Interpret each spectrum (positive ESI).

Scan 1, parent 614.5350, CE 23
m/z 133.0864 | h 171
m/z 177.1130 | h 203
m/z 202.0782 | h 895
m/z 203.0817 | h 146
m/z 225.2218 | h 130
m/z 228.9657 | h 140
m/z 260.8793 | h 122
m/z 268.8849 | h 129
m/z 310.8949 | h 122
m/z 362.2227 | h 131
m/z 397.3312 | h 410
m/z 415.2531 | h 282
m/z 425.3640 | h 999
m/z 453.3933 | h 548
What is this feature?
Ion formula C36H72NO6+; adduct and structure open. Retention 1273 s.

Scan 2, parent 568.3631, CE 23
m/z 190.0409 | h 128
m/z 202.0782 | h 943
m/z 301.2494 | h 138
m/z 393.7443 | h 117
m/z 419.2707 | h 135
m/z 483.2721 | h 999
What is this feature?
Best ion formula, uncertain: C34H50NO6+. A better scan would help confirm this. Retention 1274 s.

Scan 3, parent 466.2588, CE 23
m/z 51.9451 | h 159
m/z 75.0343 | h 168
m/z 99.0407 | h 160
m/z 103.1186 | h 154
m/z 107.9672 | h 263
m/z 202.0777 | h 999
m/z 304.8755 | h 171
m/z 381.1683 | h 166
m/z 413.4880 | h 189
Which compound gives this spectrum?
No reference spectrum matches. Candidate ion formulas, none certain: C28H36NO5+ (score 0.24, explains 32%). Retention 1274 s.

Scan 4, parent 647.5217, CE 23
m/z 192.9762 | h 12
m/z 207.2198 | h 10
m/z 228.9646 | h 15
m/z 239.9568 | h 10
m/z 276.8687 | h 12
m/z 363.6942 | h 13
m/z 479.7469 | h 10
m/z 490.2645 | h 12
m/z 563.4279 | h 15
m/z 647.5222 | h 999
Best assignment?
Ion formula C38H72NaO6+; adduct and structure open. Another ion of the same compound would help confirm this. Retention 1276 s.

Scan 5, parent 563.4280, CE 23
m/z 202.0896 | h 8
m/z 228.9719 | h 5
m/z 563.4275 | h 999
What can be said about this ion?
Best ion formula, uncertain: C32H60NaO6+. A better scan would help confirm this. Retention 1276 s.

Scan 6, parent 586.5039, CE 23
m/z 85.1011 | h 252 | ann C6H13+
m/z 89.0598 | h 745
m/z 120.0774 | h 170
m/z 133.0858 | h 999
m/z 177.1126 | h 613
m/z 179.9502 | h 179
m/z 202.0896 | h 370
m/z 228.9699 | h 221
m/z 243.2314 | h 275 | ann C15H31O2+
m/z 287.2588 | h 263 | ann C17H35O3+
m/z 315.7182 | h 190
m/z 397.3314 | h 756 | ann C24H45O4+ (loss of C10H23NO2)
m/z 425.3625 | h 686 | ann C26H49O4+ (loss of C8H19NO2)
m/z 569.4244 | h 502
Which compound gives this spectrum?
Best ion formula, uncertain: C34H68NO6+. Retention 1277 s.

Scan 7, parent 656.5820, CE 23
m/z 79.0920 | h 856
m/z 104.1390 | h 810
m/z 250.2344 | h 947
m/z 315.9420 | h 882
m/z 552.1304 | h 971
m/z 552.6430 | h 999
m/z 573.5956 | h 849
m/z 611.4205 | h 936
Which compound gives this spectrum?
Best ion formula, uncertain: C39H78NO6+. A better scan would help confirm this. Much of the strong signal is not assigned to this ion. Retention 1282 s.

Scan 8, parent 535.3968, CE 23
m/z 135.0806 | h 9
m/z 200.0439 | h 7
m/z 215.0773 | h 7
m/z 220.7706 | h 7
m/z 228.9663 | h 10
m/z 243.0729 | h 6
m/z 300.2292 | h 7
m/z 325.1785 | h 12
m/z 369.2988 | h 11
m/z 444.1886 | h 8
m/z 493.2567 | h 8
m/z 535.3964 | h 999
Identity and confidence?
Best ion formula, uncertain: C30H56NaO6+. Another ion of the same compound would help confirm this. Retention 1283 s.

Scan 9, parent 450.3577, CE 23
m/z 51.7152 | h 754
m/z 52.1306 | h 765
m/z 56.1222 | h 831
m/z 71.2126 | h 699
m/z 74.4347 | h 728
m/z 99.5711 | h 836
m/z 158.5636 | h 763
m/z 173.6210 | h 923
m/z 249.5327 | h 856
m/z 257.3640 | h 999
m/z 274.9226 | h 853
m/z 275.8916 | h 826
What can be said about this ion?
Best ion formula, uncertain: C27H48NO4+. A better scan would help confirm this. Much of the strong signal is not assigned to this ion. Retention 1283 s.

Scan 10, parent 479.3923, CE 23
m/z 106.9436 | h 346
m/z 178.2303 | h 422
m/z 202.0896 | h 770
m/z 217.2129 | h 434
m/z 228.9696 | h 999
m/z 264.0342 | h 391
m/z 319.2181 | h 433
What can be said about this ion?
Best ion formula, uncertain: C29H52NO4+. What was isolated is the M+1 isotope of that ion. Retention 1284 s.

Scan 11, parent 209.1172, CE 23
m/z 135.0804 | h 699 | ann C9H11O+ (loss of C3H6O2)
m/z 149.0231 | h 24
m/z 209.1171 | h 999 | ann precursor
Which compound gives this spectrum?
Ion C12H17O3+, likely [M+H]+ of C12H16O3; structure open. Estimated probability 0.84. Retention 1284 s.

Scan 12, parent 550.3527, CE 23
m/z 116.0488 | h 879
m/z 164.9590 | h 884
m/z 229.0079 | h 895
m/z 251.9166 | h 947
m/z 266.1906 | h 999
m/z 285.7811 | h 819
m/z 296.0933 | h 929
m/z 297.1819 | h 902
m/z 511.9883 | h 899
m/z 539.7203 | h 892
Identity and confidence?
Best ion formula, uncertain: C34H48NO5+. Another ion of the same compound would help confirm this. Retention 1285 s.

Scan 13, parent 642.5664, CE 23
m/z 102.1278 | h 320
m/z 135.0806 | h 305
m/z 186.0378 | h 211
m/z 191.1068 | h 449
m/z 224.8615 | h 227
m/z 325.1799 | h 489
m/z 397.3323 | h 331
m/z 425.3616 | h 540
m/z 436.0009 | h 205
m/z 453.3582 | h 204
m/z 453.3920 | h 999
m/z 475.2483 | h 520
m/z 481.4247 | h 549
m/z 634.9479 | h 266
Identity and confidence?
Ion formula C38H76NO6+; adduct and structure open. Retention 1286 s.

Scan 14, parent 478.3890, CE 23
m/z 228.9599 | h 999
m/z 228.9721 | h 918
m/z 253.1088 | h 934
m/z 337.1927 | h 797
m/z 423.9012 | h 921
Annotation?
Best ion formula, uncertain: C29H52NO4+. Much of the strong signal is not assigned to this ion. The spectrum may be mixed. Retention 1286 s.

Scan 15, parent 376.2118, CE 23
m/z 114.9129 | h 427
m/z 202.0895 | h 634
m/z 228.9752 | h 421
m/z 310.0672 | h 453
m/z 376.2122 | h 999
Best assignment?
Best ion formula, uncertain: C21H30NO5+. A better scan would help confirm this. Much of the strong signal is not assigned to this ion. Retention 1287 s.

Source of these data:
Organism: Homo sapiens
Mass spectrometer: Thermo Orbitrap Exploris 240
Preparation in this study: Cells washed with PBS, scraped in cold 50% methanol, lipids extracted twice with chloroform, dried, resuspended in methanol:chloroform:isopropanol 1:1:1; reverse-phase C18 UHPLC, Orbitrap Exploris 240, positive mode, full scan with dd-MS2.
Time: 48 hours post infection
Strain: HFF-hTERT fibroblasts
Material: cultured fibroblast cells
Treatment: HCMV infection (TB40/E-GFP)
Run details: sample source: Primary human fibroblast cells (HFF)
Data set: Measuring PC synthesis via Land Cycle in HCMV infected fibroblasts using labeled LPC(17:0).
